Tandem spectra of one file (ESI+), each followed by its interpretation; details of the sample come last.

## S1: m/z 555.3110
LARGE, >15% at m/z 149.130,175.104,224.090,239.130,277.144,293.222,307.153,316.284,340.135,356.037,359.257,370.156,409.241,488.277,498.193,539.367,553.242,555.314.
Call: Best ion formula, uncertain: C27H48NaO10+. This ion alone may not settle the call. Retention time: 4.9 min.

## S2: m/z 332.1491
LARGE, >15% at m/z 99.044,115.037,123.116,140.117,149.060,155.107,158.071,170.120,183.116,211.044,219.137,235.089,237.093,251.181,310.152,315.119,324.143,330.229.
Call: Best ion formula, uncertain: C18H22NO5+. Retention time: 3.9 min.

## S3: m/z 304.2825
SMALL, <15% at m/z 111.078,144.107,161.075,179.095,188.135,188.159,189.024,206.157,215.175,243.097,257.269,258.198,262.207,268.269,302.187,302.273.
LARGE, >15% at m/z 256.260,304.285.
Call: Best ion formula, uncertain: C17H38NO3+. A better scan would help confirm this. Retention time: 5.0 min.

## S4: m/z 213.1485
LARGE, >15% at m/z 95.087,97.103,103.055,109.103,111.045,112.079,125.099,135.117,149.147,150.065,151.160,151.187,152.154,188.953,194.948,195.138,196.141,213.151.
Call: Likely formula C12H20O3 ([M+H]+, ion C12H21O3+). Much of the strong signal is not assigned to this ion. Retention time: 4.9 min.

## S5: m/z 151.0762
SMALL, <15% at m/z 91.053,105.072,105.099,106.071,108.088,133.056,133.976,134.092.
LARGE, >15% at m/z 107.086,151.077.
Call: Losses from the precursor: CO2 to 107.086, CH2O2 to 105.072. Ranked ion formulas (unconfirmed): C9H11O2+ (score 0.74, explains 44%). If C9H11O2+: main product ions: 107.086 C8H11+, 105.072 C8H9+, 91.053 C7H7+. Retention time: 3.9 min.

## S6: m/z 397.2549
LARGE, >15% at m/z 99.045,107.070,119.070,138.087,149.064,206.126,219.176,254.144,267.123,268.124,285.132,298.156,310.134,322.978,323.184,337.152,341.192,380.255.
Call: Best ion formula, uncertain: C22H37O6+. A better scan would help confirm this. Much of the strong signal is not assigned to this ion. Retention time: 5.0 min.

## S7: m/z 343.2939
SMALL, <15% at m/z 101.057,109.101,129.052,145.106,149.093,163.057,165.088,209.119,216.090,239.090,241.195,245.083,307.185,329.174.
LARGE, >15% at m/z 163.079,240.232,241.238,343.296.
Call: Best ion formula, uncertain: C19H39N2O3+. Confidence 0.90. Retention time: 4.7 min.
Assigned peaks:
343.296 precursor
240.232 C15H30NO+
149.093 C5H13N2O3+
109.101 C8H13+

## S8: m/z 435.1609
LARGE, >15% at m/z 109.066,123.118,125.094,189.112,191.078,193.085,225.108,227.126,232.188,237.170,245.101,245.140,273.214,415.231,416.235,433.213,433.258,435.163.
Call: Small ions: 123.118 C9H15+. Retention time: 4.3 min.

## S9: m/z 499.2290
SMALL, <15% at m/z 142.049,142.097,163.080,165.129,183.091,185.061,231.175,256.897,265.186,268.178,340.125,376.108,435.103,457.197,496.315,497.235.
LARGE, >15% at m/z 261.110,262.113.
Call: Likely formula C13H18O4 ([2M+Na]+, ion C26H36NaO8+). This ion alone may not settle the call. Confidence 0.87. Retention time: 4.1 min.
Assigned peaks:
231.175 C16H23O+
185.061 C12H9O2+
165.129 C11H17O+

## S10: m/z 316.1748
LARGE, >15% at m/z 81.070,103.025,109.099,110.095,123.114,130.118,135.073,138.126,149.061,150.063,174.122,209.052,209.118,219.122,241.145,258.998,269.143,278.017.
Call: Losses from the precursor: C2H5NO2 to 241.145. Small ions: 81.070 C6H9+. Retention time: 4.2 min.

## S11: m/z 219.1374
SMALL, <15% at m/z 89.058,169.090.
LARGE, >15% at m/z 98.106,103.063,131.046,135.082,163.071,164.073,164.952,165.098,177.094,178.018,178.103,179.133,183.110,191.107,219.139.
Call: Ion formula C14H19O2+; adduct and structure open. A better scan would help confirm this. Much of the strong signal is not assigned to this ion. Retention time: 4.3 min.

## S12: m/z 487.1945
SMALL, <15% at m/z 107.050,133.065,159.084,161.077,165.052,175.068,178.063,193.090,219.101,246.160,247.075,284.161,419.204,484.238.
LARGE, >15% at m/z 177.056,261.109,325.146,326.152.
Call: Losses from the precursor: C6H10O5 to 325.146. Retention time: 4.1 min.

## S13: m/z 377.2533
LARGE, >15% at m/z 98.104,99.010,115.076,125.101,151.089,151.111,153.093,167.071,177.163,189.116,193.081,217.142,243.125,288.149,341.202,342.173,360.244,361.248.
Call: Ion formula C19H37O7+; adduct and structure open. A better scan would help confirm this. Much of the strong signal is not assigned to this ion. Retention time: 4.0 min.

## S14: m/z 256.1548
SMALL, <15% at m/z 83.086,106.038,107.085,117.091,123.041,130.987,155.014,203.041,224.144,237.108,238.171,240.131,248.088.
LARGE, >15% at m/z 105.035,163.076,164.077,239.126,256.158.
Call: Best ion formula, uncertain: C13H22NO4+. Confidence 0.71. Retention time: 4.1 min.
Assigned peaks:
256.158 precursor
239.126 C13H19O4+ (NH3 lost)
163.076 C10H11O2+ (C3H11NO2 lost)
117.091 C6H13O2+
107.085 C8H11+
105.035 C7H5O+
83.086 C6H11+

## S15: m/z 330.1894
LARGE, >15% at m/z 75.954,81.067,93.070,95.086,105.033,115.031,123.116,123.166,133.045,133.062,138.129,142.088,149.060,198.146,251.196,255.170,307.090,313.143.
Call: Losses from the precursor: C5H8O4 to 198.146. Small ions: 142.088 C7H12NO2+, 138.129 C9H16N+. Retention time: 4.9 min.

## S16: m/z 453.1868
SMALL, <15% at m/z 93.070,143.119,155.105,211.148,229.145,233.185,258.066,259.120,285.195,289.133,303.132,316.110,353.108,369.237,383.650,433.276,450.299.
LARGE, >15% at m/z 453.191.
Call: Ion formula C24H30NaO7+; adduct and structure open. This ion alone may not settle the call. Retention time: 5.0 min.

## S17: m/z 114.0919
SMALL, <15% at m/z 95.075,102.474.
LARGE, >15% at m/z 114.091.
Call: Ion formula C6H12NO+; adduct and structure open. A better scan would help confirm this. Retention time: 3.8 min.

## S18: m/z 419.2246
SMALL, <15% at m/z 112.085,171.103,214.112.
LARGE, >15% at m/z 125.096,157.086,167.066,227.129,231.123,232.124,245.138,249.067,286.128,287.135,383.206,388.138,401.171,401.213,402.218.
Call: Best ion formula, uncertain: C20H35O9+. Retention time: 4.1 min.
Assigned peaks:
401.213 C20H33O8+ (H2O lost)
383.206 C20H31O7+ (2 H2O lost)
287.135 C10H23O9+
245.138 C12H21O5+
231.123 C11H19O5+
227.129 C12H19O4+
171.103 C9H15O3+
157.086 C8H13O3+
125.096 C8H13O+

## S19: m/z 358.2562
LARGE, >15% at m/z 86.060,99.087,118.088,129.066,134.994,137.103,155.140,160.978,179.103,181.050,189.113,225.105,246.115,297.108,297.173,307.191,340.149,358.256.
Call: Best ion formula, uncertain: C19H36NO5+. A better scan would help confirm this. Much of the strong signal is not assigned to this ion. Retention time: 4.1 min.

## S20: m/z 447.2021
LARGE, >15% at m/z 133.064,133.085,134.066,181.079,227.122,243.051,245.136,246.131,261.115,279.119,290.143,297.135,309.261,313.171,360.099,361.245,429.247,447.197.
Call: Best ion formula, uncertain: C24H31O8+. A better scan would help confirm this. Much of the strong signal is not assigned to this ion. Retention time: 4.5 min.

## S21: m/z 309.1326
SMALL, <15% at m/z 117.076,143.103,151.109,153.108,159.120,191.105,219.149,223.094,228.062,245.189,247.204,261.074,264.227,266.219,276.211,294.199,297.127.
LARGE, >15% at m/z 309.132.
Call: Best ion formula, uncertain: C14H22NaO6+. This ion alone may not settle the call. Retention time: 4.6 min.

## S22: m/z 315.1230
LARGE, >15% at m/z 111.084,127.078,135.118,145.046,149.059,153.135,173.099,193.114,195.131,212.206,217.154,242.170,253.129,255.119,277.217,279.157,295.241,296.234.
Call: Best ion formula, uncertain: C18H19O5+. A better scan would help confirm this. Much of the strong signal is not assigned to this ion. Retention time: 4.2 min.

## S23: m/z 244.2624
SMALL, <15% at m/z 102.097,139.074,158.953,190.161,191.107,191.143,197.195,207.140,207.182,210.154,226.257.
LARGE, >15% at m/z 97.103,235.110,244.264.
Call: Best ion formula, uncertain: C15H34NO+. A better scan would help confirm this. Retention time: 5.0 min.

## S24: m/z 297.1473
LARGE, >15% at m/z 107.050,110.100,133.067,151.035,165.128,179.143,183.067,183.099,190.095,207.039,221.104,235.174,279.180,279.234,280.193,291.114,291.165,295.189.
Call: Ion formula C19H21O3+; adduct and structure open. A better scan would help confirm this. Much of the strong signal is not assigned to this ion. Retention time: 4.4 min.

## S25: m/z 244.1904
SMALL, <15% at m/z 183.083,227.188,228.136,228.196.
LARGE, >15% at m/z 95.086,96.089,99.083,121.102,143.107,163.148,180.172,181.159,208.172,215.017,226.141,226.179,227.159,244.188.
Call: Tentatively N-Undecanoylglycine, CCCCCCCCCCC(=O)NCC(=O)O or a related isomer (C13H25NO3, [M+H]+). Confidence 0.56. Retention time: 4.1 min.
Ranked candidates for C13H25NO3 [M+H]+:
N-Undecanoylglycine, CCCCCCCCCCC(=O)NCC(=O)O 0.56
other 0.44
Assigned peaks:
244.188 precursor
226.179 C13H24NO2+ (H2O lost)
208.172 C13H22NO+ (2 H2O lost)
181.159 C12H21O+ (CH5NO2 lost)
163.148 C12H19+ (CH7NO3 lost)
143.107 C8H15O2+
121.102 C9H13+
95.086 C7H11+

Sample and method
Organism listed for the study: Homo sapiens
Instrument: maXis
Study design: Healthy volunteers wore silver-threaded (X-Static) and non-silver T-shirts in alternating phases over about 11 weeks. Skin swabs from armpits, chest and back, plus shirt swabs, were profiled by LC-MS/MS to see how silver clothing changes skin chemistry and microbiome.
Run details: time: Week 11; material: shirt swab; method: reverse phase C18, positive ESI, Maxis Impact II
Data set: Lululemon clothes study
Accession: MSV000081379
